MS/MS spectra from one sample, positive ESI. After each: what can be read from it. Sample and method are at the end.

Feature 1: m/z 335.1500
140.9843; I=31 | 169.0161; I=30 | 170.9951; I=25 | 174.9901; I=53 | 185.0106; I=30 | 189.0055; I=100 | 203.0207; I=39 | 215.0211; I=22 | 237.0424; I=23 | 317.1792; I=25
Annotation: Likely nickel adduct ion: NiC16H27N3O+. This scan alone may not settle the call. tR 381 s.

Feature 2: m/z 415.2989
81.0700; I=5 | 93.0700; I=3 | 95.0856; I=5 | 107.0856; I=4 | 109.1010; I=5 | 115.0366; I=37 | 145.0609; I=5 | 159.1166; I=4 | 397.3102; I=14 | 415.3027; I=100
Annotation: Fragments with one fitting formula: 159.1166 C12H15+, 145.0609 C5H9N2O3+, 109.1010 C8H13+, 107.0856 C8H11+, 95.0856 C7H11+, 93.0700 C7H9+, 81.0700 C6H9+. tR 382 s.

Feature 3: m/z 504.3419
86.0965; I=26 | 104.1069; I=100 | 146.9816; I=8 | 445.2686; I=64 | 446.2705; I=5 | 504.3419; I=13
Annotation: Tentatively the lipid LPC O-16:0 (C24H52NO6P, [M+Na]+). tR 382 s.
Annotated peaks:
504.3419: C24H52NNaO6P+ precursor
445.2686: C21H43NaO6P+
146.9816: C2H5NaO4P+
104.1069: C5H14NO+
86.0965: C5H12N+

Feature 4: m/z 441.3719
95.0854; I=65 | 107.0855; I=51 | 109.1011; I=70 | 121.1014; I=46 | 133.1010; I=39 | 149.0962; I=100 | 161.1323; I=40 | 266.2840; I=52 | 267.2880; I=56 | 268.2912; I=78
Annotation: Fragments with one fitting formula: 161.1323 C12H17+, 149.0962 C10H13O+, 133.1010 C10H13+, 121.1014 C9H13+, 109.1011 C8H13+, 107.0855 C8H11+, 95.0854 C7H11+. tR 383 s.

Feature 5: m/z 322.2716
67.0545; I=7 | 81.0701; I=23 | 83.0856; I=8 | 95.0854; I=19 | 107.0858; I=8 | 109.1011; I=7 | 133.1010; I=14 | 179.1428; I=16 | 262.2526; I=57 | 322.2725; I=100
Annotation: Best ion formula, uncertain: C20H36NO2+. tR 384 s.
Annotated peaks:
322.2725: C20H36NO2+ precursor
262.2526: C18H32N+
179.1428: C12H19O+
133.1010: C10H13+
109.1011: C8H13+
107.0858: C8H11+
95.0854: C7H11+
83.0856: C6H11+
81.0701: C6H9+
67.0545: C5H7+

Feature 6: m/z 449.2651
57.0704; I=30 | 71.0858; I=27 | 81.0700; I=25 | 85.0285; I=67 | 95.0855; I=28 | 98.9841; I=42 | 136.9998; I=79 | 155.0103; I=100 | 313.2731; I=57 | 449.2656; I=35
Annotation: Fragments with one fitting formula: 95.0855 C7H11+, 85.0285 C4H5O2+, 81.0700 C6H9+, 71.0858 C5H11+, 57.0704 C4H9+. tR 385 s.

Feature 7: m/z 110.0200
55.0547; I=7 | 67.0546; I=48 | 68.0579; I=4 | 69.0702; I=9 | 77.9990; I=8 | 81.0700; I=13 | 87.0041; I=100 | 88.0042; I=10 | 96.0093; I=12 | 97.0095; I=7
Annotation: Unknown. tR 385 s.

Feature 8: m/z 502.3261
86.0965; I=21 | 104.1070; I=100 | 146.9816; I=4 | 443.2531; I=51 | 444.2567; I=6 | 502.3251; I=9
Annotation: Likely formula C24H50NO6P ([M+Na]+, ion C24H50NNaO6P+). Likely class: Glycerophospholipids. tR 386 s.
Annotated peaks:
502.3251: C24H50NNaO6P+ precursor
443.2531: C21H41NaO6P+
104.1070: C5H14NO+
86.0965: C5H12N+

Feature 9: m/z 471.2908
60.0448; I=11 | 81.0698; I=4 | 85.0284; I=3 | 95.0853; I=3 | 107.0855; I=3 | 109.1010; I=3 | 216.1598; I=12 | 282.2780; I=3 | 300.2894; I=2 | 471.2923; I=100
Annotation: Formula candidates: C20H43N2O10+, score 0.56. If C20H43N2O10+: peaks explained: 300.2894 C18H38NO2+, 282.2780 C18H36NO+, 216.1598 C11H22NO3+, 109.1010 C8H13+, 107.0855 C8H11+, 95.0853 C7H11+, 85.0284 C4H5O2+, 81.0698 C6H9+, 60.0448 C2H6NO+. tR 386 s.

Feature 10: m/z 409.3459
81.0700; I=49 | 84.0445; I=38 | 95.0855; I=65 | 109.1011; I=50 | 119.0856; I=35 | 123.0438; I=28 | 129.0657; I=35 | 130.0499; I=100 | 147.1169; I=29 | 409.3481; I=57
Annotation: Best ion formula, uncertain: C29H45O+. tR 386 s.
Annotated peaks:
409.3481: C29H45O+ precursor
147.1169: C11H15+
119.0856: C9H11+
109.1011: C8H13+
95.0855: C7H11+
81.0700: C6H9+

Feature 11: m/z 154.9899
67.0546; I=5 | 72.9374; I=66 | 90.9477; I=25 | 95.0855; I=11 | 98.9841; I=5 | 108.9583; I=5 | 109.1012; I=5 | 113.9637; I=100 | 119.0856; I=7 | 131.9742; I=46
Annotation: Reads as inorganic or metal-containing ion. tR 387 s.

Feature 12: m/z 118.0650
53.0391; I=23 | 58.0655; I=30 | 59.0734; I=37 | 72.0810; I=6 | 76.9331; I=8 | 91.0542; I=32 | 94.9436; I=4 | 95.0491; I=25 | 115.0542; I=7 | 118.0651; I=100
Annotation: Composition C8H8N+; not identified further. tR 388 s.

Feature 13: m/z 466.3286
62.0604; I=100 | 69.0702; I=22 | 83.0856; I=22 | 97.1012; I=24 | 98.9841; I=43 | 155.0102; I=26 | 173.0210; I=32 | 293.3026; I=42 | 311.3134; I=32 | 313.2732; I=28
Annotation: Likely the lipid LPE O-18:1 (C23H48NO6P, [M+H]+). tR 389 s.
Annotated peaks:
313.2732: C19H37O3+
173.0210: C3H10O6P+
155.0102: C3H8O5P+
98.9841: H4O4P+
97.1012: C7H13+
83.0856: C6H11+
69.0702: C5H9+
62.0604: C2H8NO+

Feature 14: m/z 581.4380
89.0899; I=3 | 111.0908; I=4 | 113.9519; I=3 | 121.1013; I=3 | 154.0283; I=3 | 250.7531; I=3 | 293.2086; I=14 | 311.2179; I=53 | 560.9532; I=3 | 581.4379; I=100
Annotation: Best ion formula, uncertain: C32H62NaO7+. tR 389 s.
Annotated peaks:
581.4379: C32H62NaO7+ precursor
311.2179: C16H32NaO4+
293.2086: C16H30NaO3+
121.1013: C9H13+

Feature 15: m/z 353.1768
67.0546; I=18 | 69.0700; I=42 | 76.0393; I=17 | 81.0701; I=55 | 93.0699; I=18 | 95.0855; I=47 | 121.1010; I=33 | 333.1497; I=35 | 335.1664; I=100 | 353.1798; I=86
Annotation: Best ion formula, uncertain: C19H29O4S+. This scan alone may not settle the call. tR 390 s.
Annotated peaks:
353.1798: C19H29O4S+ precursor
335.1664: C19H27O3S+
121.1010: C9H13+
95.0855: C7H11+
93.0699: C7H9+
81.0701: C6H9+
69.0700: C5H9+
67.0546: C5H7+

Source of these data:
Source: Homo sapiens
Mass spectrometer: Q Exactive
Preparation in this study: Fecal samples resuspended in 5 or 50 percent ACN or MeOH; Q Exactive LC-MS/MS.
Extract: 50% acetonitrile
Material: feces
Project: Fecal characterization test dataset
